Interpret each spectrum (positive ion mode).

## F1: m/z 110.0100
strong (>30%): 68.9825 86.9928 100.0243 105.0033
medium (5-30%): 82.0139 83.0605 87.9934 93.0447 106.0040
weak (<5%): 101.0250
Unassigned. Retention time: 0.2 min.

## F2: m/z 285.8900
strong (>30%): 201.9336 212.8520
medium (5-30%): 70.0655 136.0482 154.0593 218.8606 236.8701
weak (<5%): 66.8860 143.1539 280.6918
Likely inorganic or metal-containing ion. Retention time: 0.2 min.

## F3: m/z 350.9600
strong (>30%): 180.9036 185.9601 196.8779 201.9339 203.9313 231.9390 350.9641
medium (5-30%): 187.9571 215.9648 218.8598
Likely inorganic or metal-containing ion. Retention time: 0.3 min.

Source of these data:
Sample origin: Mus musculus
Mass spectrometer: Q Exactive
Preparation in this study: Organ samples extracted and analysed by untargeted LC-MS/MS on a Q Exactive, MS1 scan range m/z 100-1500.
Run details: sex: female
Project: ABX 3D Mouse Plates 22-28
Tags: 3DMouse
Repository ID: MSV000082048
